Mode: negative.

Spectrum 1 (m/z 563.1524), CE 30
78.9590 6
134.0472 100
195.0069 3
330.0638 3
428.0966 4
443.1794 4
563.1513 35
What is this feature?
[M-H]- of C20H25N10O8P; a weak lead is dApdA, Nc1ncnc2c1ncn2C1CC(O)C(COP(=O)(O)OC2CC(n3cnc4c(N)ncnc43)OC2CO)O1 or something close to it. Likely class: Purine nucleotides. (p = 0.52). It comes off at 2.7 min.
Structure candidates for C20H25N10O8P [M-H]-, most likely first: Nc1ncnc2c1ncn2C1CC(O)C(COP(=O)(O)OCC2OC(n3cnc4c(N)ncnc43)CC2O)O1 0.22; dApdA, Nc1ncnc2c1ncn2C1CC(O)C(COP(=O)(O)OC2CC(n3cnc4c(N)ncnc43)OC2CO)O1 0.16; none of these 0.62
Peaks: 563.1513 = C20H24N10O8P- (precursor); 443.1794 = C19H23N8O5- (CHN2O3P lost); 134.0472 = C5H4N5-; 78.9590 = O3P-

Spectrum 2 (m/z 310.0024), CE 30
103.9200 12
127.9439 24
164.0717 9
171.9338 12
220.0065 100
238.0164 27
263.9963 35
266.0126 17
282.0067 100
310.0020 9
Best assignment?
Mass differences fit CO to 282.0067, CO2 to 266.0126, CH2O2 to 263.9963. No confident formula. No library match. It comes off at 2.7 min.

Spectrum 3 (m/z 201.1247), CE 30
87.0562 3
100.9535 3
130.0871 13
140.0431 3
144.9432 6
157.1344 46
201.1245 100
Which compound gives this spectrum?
[M-H]- of C9H18N2O3; a weak lead is Ala-Leu, CC(C)CC(NC(=O)C(C)N)C(=O)O or something close to it. Likely class: Carboxylic acids and derivatives. (p = 0.54). It comes off at 2.9 min.
Structure candidates for C9H18N2O3 [M-H]-, most likely first: Ala-Leu, CC(C)CC(NC(=O)C(C)N)C(=O)O 0.54; Ala-Ile, CCC(C)C(NC(=O)C(C)N)C(=O)O 0.12; none of these 0.34
Peaks: 201.1245 = C9H17N2O3- (precursor); 157.1344 = C8H17N2O- (CO2 lost); 130.0871 = C6H12NO2- (C3H5NO lost); 87.0562 = C3H7N2O- (C6H10O2 lost)

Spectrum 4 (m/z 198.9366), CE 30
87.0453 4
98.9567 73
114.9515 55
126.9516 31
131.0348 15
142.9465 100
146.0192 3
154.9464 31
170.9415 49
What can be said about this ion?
Likely inorganic or metal-containing ion. (p = 0.80). It comes off at 3.0 min.

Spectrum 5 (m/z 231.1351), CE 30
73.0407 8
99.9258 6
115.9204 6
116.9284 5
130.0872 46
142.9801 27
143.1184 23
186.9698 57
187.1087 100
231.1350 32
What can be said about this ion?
[M-H]- of C10H20N2O4; a weak lead is Thr-Ile, CCC(C)C(NC(=O)C(N)C(C)O)C(=O)O or something close to it. Likely class: Carboxylic acids and derivatives. (p = 0.58). It comes off at 3.0 min.
Structure candidates for C10H20N2O4 [M-H]-, most likely first: Threonylleucine, CC(C)CC(NC(=O)C(N)C(C)O)C(=O)O 0.11; Thr-Ile, CCC(C)C(NC(=O)C(N)C(C)O)C(=O)O 0.05; none of these 0.84
Peaks: 231.1350 = C10H19N2O4- (precursor); 187.1087 = C8H15N2O3- (C2H4O lost); 143.1184 = C7H15N2O- (C3H4O3 lost); 130.0872 = C6H12NO2- (C4H7NO2 lost); 73.0407 = C2H5N2O- (C8H14O3 lost)

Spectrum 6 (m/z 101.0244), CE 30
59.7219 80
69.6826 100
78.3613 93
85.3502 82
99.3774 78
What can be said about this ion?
Tentative composition C4H5O3-. This scan alone may not settle the call. Some main peaks are unassigned, so the spectrum may be mixed. It comes off at 3.1 min.

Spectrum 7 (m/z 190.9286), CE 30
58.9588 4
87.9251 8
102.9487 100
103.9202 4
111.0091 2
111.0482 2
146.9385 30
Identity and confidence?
Likely inorganic or metal-containing ion. (p = 0.80). It comes off at 3.1 min.

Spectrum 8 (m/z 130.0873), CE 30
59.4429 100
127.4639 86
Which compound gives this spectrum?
The ion is C6H12NO2-. This scan alone may not settle the call. Some main peaks are unassigned, so the spectrum may be mixed. It comes off at 3.2 min.

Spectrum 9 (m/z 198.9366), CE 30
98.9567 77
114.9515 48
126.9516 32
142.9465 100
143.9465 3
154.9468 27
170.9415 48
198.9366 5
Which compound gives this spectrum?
Likely inorganic or metal-containing ion. (p = 0.80). It comes off at 3.5 min.

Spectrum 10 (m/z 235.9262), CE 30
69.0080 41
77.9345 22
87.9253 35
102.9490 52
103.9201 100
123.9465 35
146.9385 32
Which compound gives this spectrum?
Likely inorganic or metal-containing ion. (p = 0.80). It comes off at 3.5 min.

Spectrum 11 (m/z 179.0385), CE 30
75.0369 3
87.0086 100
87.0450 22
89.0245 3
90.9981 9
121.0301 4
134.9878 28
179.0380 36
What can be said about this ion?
Tentative composition C6H11O4S-. (p = 0.89). It comes off at 3.5 min.
Structure candidates for C5H10O2S [M+HCOO]-, most likely first: Ethyl 3-mercaptopropionate, CCOC(=O)CCS 0.29; Ethyl (methylthio)acetate, CCOC(=O)CSC 0.04; none of these 0.67
Peaks: 179.0380 = C6H11O4S- (precursor); 87.0450 = C4H7O2- (C2H4O2S lost); 87.0086 = C3H3O3- (C3H8OS lost)

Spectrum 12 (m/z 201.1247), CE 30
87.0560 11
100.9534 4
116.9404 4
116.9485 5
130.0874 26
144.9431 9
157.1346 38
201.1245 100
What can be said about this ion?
[M-H]- of C9H18N2O3; a weak lead is Ala-Leu, CC(C)CC(NC(=O)C(C)N)C(=O)O or something close to it. Likely class: Carboxylic acids and derivatives. (p = 0.54). It comes off at 3.6 min.
Structure candidates for C9H18N2O3 [M-H]-, most likely first: Ala-Leu, CC(C)CC(NC(=O)C(C)N)C(=O)O 0.54; Ala-Ile, CCC(C)C(NC(=O)C(C)N)C(=O)O 0.12; none of these 0.34
Peaks: 201.1245 = C9H17N2O3- (precursor); 157.1346 = C8H17N2O- (CO2 lost); 130.0874 = C6H12NO2- (C3H5NO lost); 87.0560 = C3H7N2O- (C6H10O2 lost)

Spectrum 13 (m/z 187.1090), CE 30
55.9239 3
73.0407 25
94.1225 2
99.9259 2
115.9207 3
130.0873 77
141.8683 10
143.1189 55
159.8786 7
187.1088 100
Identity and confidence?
[M-H]- of C8H16N2O3; a weak lead is Gly-Leu, CC(C)CC(NC(=O)CN)C(=O)O or something close to it. Likely class: Carboxylic acids and derivatives. (p = 0.60). It comes off at 3.6 min.
Structure candidates for C8H16N2O3 [M-H]-, most likely first: Gly-Leu, CC(C)CC(NC(=O)CN)C(=O)O 0.60; Gly-Ile, CCC(C)C(NC(=O)CN)C(=O)O 0.09; none of these 0.31
Peaks: 187.1088 = C8H15N2O3- (precursor); 143.1189 = C7H15N2O- (CO2 lost); 130.0873 = C6H12NO2- (C2H3NO lost); 73.0407 = C2H5N2O- (C6H10O2 lost)

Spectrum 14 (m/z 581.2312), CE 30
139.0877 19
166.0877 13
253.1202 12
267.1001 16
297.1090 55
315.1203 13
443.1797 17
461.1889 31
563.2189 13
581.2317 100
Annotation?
Mass differences fit H2O to 563.2189. No confident formula. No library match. It comes off at 3.6 min.

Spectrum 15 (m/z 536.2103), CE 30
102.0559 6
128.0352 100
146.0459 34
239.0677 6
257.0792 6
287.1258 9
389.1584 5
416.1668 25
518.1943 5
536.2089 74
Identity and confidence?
No confident formula. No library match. It comes off at 3.8 min.

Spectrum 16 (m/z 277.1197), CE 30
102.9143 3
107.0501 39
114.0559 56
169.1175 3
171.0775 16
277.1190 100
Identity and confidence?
Likely tyrosyl-proline, NC(Cc1ccc(O)cc1)C(=O)N1CCCC1C(=O)O or a close isomer (C14H18N2O4, [M-H]-). Likely class: Carboxylic acids and derivatives. (p = 0.90). It comes off at 3.8 min.
Structure candidates for C14H18N2O4 [M-H]-, most likely first: tyrosyl-proline, NC(Cc1ccc(O)cc1)C(=O)N1CCCC1C(=O)O 0.90; none of these 0.10
Peaks: 277.1190 = C14H17N2O4- (precursor); 171.0775 = C7H11N2O3- (C7H6O lost); 114.0559 = C5H8NO2- (C9H9NO2 lost); 107.0501 = C7H7O- (C7H10N2O3 lost)

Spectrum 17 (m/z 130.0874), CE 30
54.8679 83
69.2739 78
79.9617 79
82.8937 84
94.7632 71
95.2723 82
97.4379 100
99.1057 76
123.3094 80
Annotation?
The ion is C6H12NO2-. Some main peaks are unassigned, so the spectrum may be mixed. It comes off at 3.8 min.

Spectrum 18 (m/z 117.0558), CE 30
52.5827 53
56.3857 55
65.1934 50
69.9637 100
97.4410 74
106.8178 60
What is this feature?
The ion is C5H9O3-. This scan alone may not settle the call. Some main peaks are unassigned, so the spectrum may be mixed. The spectrum may be mixed. It comes off at 3.9 min.

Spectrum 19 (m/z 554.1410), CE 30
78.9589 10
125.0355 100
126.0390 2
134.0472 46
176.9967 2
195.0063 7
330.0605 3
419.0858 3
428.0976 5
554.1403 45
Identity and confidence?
[M-H]- of C20H26N7O10P; a weak lead is Cc1cn(C2CC(OP(=O)(O)OCC3OC(n4cnc5c(N)ncnc54)CC3O)C(CO)O2)c(=O)[nH]c1=O or something close to it. Likely class: Pyrimidine nucleotides. (p = 0.52). It comes off at 3.9 min.
Structure candidates for C20H26N7O10P [M-H]-, most likely first: Cc1cn(C2CC(OP(=O)(O)OCC3OC(n4cnc5c(N)ncnc54)CC3O)C(CO)O2)c(=O)[nH]c1=O 0.36; Cc1cn(C2CC(O)C(COP(=O)(O)OC3CC(n4cnc5c(N)ncnc54)OC3CO)O2)c(=O)[nH]c1=O 0.14; Cc1cn(C2CC(O)C(COP(=O)(O)OCC3OC(n4cnc5c(N)ncnc54)CC3O)O2)c(=O)[nH]c1=O 0.03; none of these 0.47
Peaks: 554.1403 = C20H25N7O10P- (precursor); 428.0976 = C15H19N5O8P- (C5H6N2O2 lost); 195.0063 = C5H8O6P-; 134.0472 = C5H4N5-; 125.0355 = C5H5N2O2-; 78.9589 = O3P-

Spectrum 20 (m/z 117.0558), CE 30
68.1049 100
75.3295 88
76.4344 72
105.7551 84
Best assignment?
The ion is C5H9O3-. This scan alone may not settle the call. Some main peaks are unassigned, so the spectrum may be mixed. It comes off at 4.1 min.

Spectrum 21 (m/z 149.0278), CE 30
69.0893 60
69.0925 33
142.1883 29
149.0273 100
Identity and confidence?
Tentative composition C5H9O3S-. Some main peaks are unassigned, so the spectrum may be mixed. It comes off at 4.1 min.

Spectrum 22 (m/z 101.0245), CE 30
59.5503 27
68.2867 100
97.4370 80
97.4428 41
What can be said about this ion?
Tentative composition C4H5O3-. Possibly formed in the source. Some main peaks are unassigned, so the spectrum may be mixed. It comes off at 4.1 min.

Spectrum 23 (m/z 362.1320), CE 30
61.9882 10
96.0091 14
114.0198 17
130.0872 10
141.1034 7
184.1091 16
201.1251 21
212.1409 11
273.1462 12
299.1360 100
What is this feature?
No confident formula. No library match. It comes off at 4.1 min.

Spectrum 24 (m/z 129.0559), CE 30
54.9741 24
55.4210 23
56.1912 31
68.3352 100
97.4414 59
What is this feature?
Tentative composition C6H9O3-. This scan alone may not settle the call. Some main peaks are unassigned, so the spectrum may be mixed. It comes off at 4.2 min.

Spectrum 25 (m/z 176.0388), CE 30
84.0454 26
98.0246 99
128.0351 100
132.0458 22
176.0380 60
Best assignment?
[M-H]- of C6H11NO3S, probably N-formyl-l-methionine, CSCCC(NC=O)C(=O)O. Likely class: Carboxylic acids and derivatives. (p = 0.74). It comes off at 4.2 min.
Structure candidates for C6H11NO3S [M-H]-, most likely first: N-formyl-l-methionine, CSCCC(NC=O)C(=O)O 0.74; none of these 0.26
Peaks: 176.0380 = C6H10NO3S- (precursor); 128.0351 = C5H6NO3- (CH4S lost); 98.0246 = C4H4NO2- (C2H6OS lost); 84.0454 = C4H6NO- (C2H4O2S lost)

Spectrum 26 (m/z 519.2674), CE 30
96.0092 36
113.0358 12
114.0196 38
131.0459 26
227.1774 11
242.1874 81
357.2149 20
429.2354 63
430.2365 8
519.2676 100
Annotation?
Tentative composition C22H39N4O10-. (p = 0.79). It comes off at 4.2 min.
Peaks: 519.2676 = C22H39N4O10- (precursor); 429.2354 = C19H33N4O7- (C3H6O3 lost); 357.2149 = C16H29N4O5- (C6H10O5 lost); 242.1874 = C12H24N3O2-; 227.1774 = C12H23N2O2-; 131.0459 = C4H7N2O3-; 114.0196 = C4H4NO3-; 113.0358 = C4H5N2O2-; 96.0092 = C4H2NO2-

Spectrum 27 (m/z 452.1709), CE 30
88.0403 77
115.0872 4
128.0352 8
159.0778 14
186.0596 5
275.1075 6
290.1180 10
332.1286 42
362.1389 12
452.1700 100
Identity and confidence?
Mass differences fit C6H10O5 to 290.1180. Tentative formulas, best first: C17H30N3O9S- 0.88. Top candidate: [M-H]- of C17H31N3O9S. If C17H30N3O9S-: fragments: 362.1389 C14H24N3O6S-, 332.1286 C13H22N3O5S-, 290.1180 C11H20N3O4S-, 275.1075 C11H19N2O4S-, 186.0596 C8H12NO2S-, 159.0778 C6H11N2O3-, 128.0352 C5H6NO3-, 115.0872 C5H11N2O-, 88.0403 C3H6NO2-. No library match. It comes off at 4.3 min.

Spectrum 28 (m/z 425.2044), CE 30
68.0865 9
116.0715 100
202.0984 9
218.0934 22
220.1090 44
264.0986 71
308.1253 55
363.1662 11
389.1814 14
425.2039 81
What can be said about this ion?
Tentative composition C19H29N4O7-. (p = 0.61). It comes off at 4.3 min.
Peaks: 425.2039 = C19H29N4O7- (precursor); 389.1814 = C19H25N4O5- (2 H2O lost); 363.1662 = C17H23N4O5- (C2H6O2 lost); 308.1253 = C14H18N3O5- (C5H11NO2 lost); 264.0986 = C12H14N3O4- (C7H15NO3 lost); 220.1090 = C11H14N3O2-; 218.0934 = C11H12N3O2-; 202.0984 = C11H12N3O-; 116.0715 = C5H10NO2-

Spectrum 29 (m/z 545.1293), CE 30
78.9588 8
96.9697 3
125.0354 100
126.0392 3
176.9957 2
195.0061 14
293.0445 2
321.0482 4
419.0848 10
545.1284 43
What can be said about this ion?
Tentatively Cc1cn(C2CC(O)C(COP(=O)(O)OC3CC(n4cc(C)c(=O)[nH]c4=O)OC3CO)O2)c(=O)[nH]c1=O (C20H27N4O12P, [M-H]-). Likely class: Pyrimidine nucleotides. (p = 0.68). It comes off at 4.4 min.
Structure candidates for C20H27N4O12P [M-H]-, most likely first: Cc1cn(C2CC(O)C(COP(=O)(O)OC3CC(n4cc(C)c(=O)[nH]c4=O)OC3CO)O2)c(=O)[nH]c1=O 0.68; Cc1cn(C2CC(O)C(COP(=O)(O)OCC3OC(n4cc(C)c(=O)[nH]c4=O)CC3O)O2)c(=O)[nH]c1=O 0.07; Cc1cn(C2CC(OP(=O)(O)OC3CC(n4cc(C)c(=O)[nH]c4=O)OC3CO)C(CO)O2)c(=O)[nH]c1=O 0.03; none of these 0.22
Peaks: 545.1284 = C20H26N4O12P- (precursor); 195.0061 = C5H8O6P-; 125.0354 = C5H5N2O2-; 78.9588 = O3P-

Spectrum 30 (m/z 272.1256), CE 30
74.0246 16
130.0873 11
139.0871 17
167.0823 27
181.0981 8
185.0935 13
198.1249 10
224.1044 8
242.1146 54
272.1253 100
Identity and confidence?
C11H18N3O5-; most likely C11H19N3O5 as [M-H]-. No structure assigned. Likely class: Carboxylic acids and derivatives. (p = 0.82). It comes off at 4.4 min.
Structure candidates for C11H19N3O5 [M-H]-, most likely first: Ala-Pro-Ser, CC(N)C(=O)N1CCCC1C(=O)NC(CO)C(=O)O 0.08; Pro-Ala-Ser, CC(NC(=O)C1CCCN1)C(=O)NC(CO)C(=O)O 0.07; O=C(NCC(=O)N1CCCCC1)NC(CO)C(=O)O 0.04; none of these 0.81
Peaks: 272.1253 = C11H18N3O5- (precursor); 242.1146 = C10H16N3O4- (CH2O lost); 224.1044 = C10H14N3O3- (CH4O2 lost); 198.1249 = C9H16N3O2- (C2H2O3 lost); 185.0935 = C8H13N2O3- (C3H5NO2 lost); 181.0981 = C9H13N2O2- (C2H5NO3 lost); 167.0823 = C8H11N2O2- (C3H7NO3 lost); 139.0871 = C7H11N2O- (C4H7NO4 lost); 130.0873 = C6H12NO2- (C5H6N2O3 lost); 74.0246 = C2H4NO2- (C9H14N2O3 lost)

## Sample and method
Mass spectrometer: Thermo Scientific Q Exactive Plus
Accession: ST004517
